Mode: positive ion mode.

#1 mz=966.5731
* {"mz": 455.2495, "int": 2}
* {"mz": 467.2853, "int": 1}
* {"mz": 522.2806, "int": 1}
* {"mz": 524.3058, "int": 1}
* {"mz": 568.3321, "int": 11}
* {"mz": 569.3349, "int": 2}
* {"mz": 666.3324, "int": 1}
* {"mz": 683.3596, "int": 1}
* {"mz": 720.4529, "int": 1}
* {"mz": 746.3974, "int": 1} [C35H57N5NaO11+]
* {"mz": 820.4446, "int": 1}
* {"mz": 835.4799, "int": 2}
* {"mz": 853.4901, "int": 14}
* {"mz": 854.4927, "int": 4}
* {"mz": 922.5453, "int": 1} [C43H77N7NaO13+ (loss of C2H4O)]
* {"mz": 948.5638, "int": 4} [C45H79N7NaO13+ (loss of H2O)]
* {"mz": 949.5601, "int": 1}
* {"mz": 966.5741, "int": 100} [C45H81N7NaO14+ (precursor)]
Interpretation: Tentative composition C45H81N7NaO14+. This ion alone may not settle the call. (p = 0.69). Retention time: 7.2 min.

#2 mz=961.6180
* {"mz": 189.0871, "int": 9} [C7H13N2O4+]
* {"mz": 256.2273, "int": 20} [C15H30NO2+]
* {"mz": 284.2223, "int": 67} [C16H30NO3+]
* {"mz": 312.1555, "int": 12} [C14H22N3O5+]
* {"mz": 330.1661, "int": 8} [C14H24N3O6+]
* {"mz": 399.2493, "int": 27}
* {"mz": 456.2707, "int": 15}
* {"mz": 472.3021, "int": 11}
* {"mz": 482.2866, "int": 100}
* {"mz": 483.2898, "int": 14}
* {"mz": 500.2970, "int": 44}
* {"mz": 501.2999, "int": 7}
* {"mz": 569.3555, "int": 5}
* {"mz": 585.3861, "int": 6}
* {"mz": 595.3706, "int": 93}
* {"mz": 596.3740, "int": 20}
* {"mz": 613.3812, "int": 22}
* {"mz": 726.4655, "int": 6}
Interpretation: Tentative composition C45H85N8O14+. This ion alone may not settle the call. (p = 0.66). Retention time: 7.2 min.

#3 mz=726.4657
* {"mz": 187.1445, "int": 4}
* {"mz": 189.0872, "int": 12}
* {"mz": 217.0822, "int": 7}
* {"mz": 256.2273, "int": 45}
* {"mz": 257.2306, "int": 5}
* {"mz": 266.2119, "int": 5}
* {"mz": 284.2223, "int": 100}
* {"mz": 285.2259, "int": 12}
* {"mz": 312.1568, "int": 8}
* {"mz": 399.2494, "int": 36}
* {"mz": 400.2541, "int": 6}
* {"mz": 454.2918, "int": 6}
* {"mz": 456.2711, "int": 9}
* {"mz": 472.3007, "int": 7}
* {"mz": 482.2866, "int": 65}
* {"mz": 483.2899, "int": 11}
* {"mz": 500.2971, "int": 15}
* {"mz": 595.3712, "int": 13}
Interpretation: No confident match or formula. Retention time: 6.6 min.

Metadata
Source: Pseudomonas sp. GV062
MS platform: Q Exactive
Study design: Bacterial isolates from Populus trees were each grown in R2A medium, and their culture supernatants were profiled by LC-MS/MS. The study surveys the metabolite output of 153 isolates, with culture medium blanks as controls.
Extract: methanol-water (1:1)
Material: culture supernatant
Strain: Pseudomonas sp. GV062
Medium: R2A
Method: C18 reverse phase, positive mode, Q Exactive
Data set: Populus trees 153 microbial isolates
Tags: Populus tree, Plant-microbiome
